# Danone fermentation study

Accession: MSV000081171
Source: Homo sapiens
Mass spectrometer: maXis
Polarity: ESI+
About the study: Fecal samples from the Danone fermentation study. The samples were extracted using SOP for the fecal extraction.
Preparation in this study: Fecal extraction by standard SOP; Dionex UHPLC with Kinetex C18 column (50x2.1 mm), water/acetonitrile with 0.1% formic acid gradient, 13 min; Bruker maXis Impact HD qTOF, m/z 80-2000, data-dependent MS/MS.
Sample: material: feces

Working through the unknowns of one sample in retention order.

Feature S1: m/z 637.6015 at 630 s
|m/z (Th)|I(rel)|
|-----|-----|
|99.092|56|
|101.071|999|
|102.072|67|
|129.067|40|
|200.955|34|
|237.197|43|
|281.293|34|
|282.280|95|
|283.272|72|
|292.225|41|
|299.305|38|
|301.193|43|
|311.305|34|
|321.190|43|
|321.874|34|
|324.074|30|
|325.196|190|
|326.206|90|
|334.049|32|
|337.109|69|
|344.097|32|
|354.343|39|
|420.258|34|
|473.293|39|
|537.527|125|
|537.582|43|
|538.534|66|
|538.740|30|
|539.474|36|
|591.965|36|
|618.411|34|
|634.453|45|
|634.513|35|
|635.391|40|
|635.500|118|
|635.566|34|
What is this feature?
Reads as inorganic or metal-containing ion. A better scan would help confirm this.

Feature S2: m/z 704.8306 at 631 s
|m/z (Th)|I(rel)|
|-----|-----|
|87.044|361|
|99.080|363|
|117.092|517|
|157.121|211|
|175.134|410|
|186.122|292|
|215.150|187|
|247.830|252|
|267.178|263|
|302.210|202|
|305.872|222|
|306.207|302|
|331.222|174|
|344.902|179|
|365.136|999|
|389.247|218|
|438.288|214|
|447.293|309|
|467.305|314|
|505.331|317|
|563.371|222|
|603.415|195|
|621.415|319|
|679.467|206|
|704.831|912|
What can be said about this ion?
By mass alone: 117.092 C6H13O2+, 87.044 C4H7O2+.

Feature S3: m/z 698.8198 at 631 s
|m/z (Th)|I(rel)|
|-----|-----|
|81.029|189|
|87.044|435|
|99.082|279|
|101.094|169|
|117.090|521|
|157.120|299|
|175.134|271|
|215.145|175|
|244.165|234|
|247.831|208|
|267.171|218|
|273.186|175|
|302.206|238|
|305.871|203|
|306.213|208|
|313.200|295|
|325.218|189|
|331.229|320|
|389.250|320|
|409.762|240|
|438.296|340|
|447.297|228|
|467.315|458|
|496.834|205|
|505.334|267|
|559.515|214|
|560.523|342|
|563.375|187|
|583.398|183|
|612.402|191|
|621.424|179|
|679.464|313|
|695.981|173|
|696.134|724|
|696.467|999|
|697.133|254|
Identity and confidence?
By mass alone: 87.044 C4H7O2+.

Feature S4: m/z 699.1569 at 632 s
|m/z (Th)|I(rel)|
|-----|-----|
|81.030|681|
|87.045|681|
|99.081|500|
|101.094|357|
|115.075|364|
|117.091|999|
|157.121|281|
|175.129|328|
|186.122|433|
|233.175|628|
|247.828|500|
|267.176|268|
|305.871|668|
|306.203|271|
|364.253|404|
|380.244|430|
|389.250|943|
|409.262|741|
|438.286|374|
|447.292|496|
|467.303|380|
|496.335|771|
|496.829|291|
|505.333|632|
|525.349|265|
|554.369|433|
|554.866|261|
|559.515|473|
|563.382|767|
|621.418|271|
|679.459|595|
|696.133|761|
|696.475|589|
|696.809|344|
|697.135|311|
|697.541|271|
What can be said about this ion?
By mass alone: 117.091 C6H13O2+, 115.075 C6H11O2+, 99.081 C6H11O+.

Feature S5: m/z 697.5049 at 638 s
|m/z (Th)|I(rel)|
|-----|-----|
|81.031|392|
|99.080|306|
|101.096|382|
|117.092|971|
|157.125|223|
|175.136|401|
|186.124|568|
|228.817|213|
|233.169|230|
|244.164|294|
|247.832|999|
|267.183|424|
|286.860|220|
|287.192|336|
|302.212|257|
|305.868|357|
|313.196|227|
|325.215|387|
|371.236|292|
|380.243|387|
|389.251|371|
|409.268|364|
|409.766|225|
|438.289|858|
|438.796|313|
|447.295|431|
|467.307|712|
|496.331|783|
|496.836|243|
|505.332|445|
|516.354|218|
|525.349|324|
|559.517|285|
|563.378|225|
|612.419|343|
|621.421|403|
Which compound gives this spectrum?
By mass alone: 117.092 C6H13O2+, 101.096 C6H13O+.

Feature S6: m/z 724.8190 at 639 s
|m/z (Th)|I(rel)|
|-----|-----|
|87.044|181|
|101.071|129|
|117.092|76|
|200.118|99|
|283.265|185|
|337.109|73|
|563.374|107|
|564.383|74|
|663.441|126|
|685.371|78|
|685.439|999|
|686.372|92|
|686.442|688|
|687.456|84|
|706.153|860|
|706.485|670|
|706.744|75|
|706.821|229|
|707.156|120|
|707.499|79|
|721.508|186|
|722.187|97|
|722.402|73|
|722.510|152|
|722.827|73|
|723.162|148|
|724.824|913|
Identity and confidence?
By mass alone: 117.092 C6H13O2+, 101.071 C4H9N2O+, 87.044 C4H7O2+.

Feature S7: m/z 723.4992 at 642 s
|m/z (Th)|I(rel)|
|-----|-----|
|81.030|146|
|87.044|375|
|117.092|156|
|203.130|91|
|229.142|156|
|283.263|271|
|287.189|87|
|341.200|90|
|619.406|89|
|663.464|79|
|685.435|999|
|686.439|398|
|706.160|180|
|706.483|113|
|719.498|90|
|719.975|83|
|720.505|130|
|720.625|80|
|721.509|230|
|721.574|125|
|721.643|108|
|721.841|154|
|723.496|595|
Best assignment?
By mass alone: 117.092 C6H13O2+, 87.044 C4H7O2+.

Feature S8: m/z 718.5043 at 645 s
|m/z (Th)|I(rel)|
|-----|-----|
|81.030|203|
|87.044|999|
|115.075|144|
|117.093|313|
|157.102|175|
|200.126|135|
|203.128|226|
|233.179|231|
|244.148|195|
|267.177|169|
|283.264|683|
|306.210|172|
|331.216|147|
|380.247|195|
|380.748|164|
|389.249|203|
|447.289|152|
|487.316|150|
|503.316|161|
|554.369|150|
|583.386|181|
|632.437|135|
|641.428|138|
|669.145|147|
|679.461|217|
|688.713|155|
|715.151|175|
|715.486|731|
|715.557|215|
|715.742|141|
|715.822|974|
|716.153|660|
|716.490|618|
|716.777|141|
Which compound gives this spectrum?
By mass alone: 115.075 C6H11O2+, 87.044 C4H7O2+.

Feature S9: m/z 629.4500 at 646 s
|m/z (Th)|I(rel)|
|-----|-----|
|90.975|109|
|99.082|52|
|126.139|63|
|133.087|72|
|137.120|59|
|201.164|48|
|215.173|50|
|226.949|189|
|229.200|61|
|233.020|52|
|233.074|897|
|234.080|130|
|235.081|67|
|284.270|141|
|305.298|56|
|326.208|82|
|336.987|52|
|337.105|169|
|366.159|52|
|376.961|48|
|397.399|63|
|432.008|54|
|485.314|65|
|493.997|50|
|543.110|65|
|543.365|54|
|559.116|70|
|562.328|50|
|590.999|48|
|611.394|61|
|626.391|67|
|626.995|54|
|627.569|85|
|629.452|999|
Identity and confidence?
Best ion formula, uncertain: C37H61N2O6+. A better scan would help confirm this.

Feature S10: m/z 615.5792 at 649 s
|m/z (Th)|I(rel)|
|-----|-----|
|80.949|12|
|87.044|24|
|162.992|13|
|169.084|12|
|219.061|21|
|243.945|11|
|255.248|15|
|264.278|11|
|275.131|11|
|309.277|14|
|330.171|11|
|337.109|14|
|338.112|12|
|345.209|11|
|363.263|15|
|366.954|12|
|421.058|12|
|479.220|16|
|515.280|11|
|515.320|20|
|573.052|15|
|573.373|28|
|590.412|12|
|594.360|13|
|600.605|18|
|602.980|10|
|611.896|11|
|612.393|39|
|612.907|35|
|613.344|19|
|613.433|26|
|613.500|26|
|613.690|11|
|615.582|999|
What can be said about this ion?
Best ion formula, uncertain: C38H76N2NaO2+. This ion alone may not settle the call.

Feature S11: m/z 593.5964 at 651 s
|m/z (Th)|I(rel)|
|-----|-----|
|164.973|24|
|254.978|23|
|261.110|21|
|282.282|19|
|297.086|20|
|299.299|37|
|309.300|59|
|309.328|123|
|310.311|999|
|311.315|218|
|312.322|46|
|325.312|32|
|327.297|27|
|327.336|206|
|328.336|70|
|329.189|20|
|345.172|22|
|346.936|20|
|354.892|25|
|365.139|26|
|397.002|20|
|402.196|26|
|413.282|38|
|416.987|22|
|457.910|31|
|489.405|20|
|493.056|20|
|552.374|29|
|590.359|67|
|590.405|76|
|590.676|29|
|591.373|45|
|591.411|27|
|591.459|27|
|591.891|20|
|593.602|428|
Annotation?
[M+H]+ of C38H76N2O2; a weak lead is CCCCCCCCCCCCCCCCCC(=O)NCCNC(=O)CCCCCCCCCCCCCCCCC or something close to it. A better scan would help confirm this.
Peak formulas, by exact mass: 593.602 C38H77N2O2+ precursor | 327.336 C20H43N2O+ | 310.311 C20H40NO+
Possible structures for C38H76N2O2 [M+H]+ (probability): CCCCCCCCCCCCCCCCCC(=O)NCCNC(=O)CCCCCCCCCCCCCCCCC: 0.62 | CC(C)CCCCCCCCCCCCCCC(=O)NCCNC(=O)CCCCCCCCCCCCCCC(C)C: 0.07 | none of these: 0.31

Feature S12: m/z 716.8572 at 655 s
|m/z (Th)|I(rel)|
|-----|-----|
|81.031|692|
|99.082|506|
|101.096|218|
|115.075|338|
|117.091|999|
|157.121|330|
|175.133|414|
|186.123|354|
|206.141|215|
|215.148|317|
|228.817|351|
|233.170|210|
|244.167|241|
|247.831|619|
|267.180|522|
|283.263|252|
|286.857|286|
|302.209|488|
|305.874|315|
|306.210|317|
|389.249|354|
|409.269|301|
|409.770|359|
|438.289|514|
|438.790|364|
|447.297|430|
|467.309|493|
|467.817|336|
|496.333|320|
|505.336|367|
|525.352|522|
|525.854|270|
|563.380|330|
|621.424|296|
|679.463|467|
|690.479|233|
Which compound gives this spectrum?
By mass alone: 117.091 C6H13O2+, 101.096 C6H13O+.

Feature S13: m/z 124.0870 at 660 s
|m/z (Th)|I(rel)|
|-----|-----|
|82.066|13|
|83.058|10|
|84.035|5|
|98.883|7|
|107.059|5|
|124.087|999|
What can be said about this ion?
Ion formula C6H10N3+; adduct and structure open.

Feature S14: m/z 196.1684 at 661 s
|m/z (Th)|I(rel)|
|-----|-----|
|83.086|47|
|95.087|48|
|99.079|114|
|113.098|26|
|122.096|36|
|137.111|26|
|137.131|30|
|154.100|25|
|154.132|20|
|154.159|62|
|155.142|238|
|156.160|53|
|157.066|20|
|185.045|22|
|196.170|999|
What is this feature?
Precursor loses C2H2O to 154.159. By mass alone: 154.159 C10H20N+, 83.086 C6H11+.

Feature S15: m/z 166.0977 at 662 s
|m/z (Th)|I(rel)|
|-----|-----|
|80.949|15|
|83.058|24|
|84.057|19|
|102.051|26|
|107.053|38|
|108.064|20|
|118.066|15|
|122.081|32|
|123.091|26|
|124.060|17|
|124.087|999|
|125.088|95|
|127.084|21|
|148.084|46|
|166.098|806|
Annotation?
Likely formula C8H11N3O ([M+H]+, ion C8H12N3O+). A better scan would help confirm this.
Peak formulas, by exact mass: 166.098 C8H12N3O+ precursor | 124.087 C6H10N3+ (loss of C2H2O)
